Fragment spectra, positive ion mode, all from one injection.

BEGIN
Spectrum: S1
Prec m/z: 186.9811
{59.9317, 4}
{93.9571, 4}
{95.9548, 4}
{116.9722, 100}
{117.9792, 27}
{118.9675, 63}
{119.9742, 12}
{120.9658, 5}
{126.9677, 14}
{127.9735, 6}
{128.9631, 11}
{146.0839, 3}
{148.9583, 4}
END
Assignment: Reads as inorganic or metal-containing ion. (p = 0.80). Eluted at 10.5 min.

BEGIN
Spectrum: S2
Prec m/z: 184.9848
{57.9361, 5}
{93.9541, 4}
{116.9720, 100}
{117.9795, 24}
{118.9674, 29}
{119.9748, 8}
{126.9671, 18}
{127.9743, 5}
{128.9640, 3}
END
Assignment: Reads as inorganic or metal-containing ion. (p = 0.80). Eluted at 10.2 min.

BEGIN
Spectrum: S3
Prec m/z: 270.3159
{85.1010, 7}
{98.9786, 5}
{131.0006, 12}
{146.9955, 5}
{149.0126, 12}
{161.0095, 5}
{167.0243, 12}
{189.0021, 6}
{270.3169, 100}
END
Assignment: Ion formula probably C18H40N+. Eluted at 7.3 min.

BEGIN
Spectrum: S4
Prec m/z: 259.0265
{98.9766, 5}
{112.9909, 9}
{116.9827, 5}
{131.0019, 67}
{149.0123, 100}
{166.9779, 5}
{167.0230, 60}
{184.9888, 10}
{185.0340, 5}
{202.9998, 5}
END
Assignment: Reads as metal adduct ion. (p = 0.82). Eluted at 6.0 min.

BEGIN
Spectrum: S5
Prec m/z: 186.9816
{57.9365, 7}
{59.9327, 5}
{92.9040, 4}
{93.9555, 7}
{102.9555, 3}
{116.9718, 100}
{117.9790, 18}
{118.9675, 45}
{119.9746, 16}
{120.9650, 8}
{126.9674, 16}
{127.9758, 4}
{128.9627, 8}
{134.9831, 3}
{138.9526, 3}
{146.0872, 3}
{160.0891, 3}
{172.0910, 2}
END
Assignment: Reads as inorganic or metal-containing ion. (p = 0.80). Eluted at 10.5 min.

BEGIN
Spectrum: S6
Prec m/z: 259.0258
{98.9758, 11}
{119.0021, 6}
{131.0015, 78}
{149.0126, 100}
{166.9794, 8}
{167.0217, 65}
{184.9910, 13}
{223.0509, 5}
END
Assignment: Reads as metal adduct ion. (p = 0.82). Eluted at 6.0 min.

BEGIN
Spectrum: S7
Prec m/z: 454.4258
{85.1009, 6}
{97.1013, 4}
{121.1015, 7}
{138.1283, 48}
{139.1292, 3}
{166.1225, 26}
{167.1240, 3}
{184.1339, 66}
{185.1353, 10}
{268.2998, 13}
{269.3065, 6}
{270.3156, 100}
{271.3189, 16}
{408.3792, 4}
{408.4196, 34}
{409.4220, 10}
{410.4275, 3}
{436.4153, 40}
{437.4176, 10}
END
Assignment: Tentatively 10-(octadecylamino)-10-oxodecanoic acid, CCCCCCCCCCCCCCCCCCNC(=O)CCCCCCCCC(=O)O or a related isomer (C28H55NO3, [M+H]+). Class: Fatty Acyls. (p = 0.69). Eluted at 9.2 min.
Structure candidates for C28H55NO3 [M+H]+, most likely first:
  10-(octadecylamino)-10-oxodecanoic acid, CCCCCCCCCCCCCCCCCCNC(=O)CCCCCCCCC(=O)O 69%
  not listed 31%

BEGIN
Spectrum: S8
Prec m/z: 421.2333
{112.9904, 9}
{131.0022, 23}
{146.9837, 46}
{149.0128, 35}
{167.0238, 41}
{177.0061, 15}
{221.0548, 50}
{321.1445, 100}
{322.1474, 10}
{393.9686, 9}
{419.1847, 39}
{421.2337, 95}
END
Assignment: Likely Tri(butoxyethyl)phosphate, CCCCOCCOP(=O)(OCCOCCCC)OCCOCCCC (C18H39O7P, [M+Na]+). Class: Organic phosphoric acids and derivatives. (p = 0.90). Eluted at 6.8 min.
Structure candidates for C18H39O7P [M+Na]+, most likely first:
  Tri(butoxyethyl)phosphate, CCCCOCCOP(=O)(OCCOCCCC)OCCOCCCC 90%
  not listed 10%

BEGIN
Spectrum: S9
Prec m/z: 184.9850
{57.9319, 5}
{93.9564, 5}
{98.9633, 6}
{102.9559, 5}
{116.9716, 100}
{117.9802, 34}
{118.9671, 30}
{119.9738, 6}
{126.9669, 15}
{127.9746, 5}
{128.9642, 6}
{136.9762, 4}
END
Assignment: Reads as inorganic or metal-containing ion. (p = 0.80). Eluted at 10.1 min.

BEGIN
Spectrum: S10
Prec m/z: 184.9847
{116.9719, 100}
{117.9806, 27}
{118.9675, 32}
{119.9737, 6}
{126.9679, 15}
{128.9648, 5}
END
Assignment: Reads as inorganic or metal-containing ion. (p = 0.80). Eluted at 10.2 min.

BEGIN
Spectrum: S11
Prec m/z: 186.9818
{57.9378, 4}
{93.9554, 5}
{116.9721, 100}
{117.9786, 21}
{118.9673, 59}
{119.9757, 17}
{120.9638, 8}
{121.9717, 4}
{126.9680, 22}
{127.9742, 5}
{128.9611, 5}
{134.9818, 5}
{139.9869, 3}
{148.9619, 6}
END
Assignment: Reads as inorganic or metal-containing ion. (p = 0.80). Eluted at 10.4 min.

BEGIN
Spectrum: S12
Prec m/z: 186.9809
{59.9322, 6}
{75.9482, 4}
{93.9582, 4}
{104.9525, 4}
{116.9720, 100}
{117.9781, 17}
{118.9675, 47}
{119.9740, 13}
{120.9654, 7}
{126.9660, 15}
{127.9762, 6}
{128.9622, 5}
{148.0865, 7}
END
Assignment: Reads as inorganic or metal-containing ion. (p = 0.80). Eluted at 10.3 min.

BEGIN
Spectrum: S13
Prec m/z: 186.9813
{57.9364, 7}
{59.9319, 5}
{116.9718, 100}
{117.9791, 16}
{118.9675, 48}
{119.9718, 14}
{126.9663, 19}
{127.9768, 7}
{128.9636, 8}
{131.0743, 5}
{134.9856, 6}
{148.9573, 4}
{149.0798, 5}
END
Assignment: Reads as inorganic or metal-containing ion. (p = 0.80). Eluted at 10.2 min.

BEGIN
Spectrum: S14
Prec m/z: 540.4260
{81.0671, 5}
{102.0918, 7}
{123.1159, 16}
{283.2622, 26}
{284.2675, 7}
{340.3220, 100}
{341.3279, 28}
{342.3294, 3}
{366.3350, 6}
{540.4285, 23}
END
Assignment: Likely formula C31H57NO6 ([M+H]+, ion C31H58NO6+). Class: Fatty Acyls. (p = 0.81). Eluted at 7.4 min.
Structure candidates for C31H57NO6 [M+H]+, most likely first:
  CCCCCCCCCCCCCCCC(=O)OCCN1C(C)(C)CC(OC(=O)CCC(=O)O)CC1(C)C (in silico) 23%
  not listed 77%

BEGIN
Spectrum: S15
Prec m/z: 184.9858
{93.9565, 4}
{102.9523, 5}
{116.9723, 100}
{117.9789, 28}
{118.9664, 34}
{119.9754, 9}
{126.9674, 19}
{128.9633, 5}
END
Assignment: Reads as inorganic or metal-containing ion. (p = 0.80). Eluted at 10.2 min.

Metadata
Species: Malus domestica
Acquired on: maXis
Sample: strain: Ribston Pippin; material: apple cider
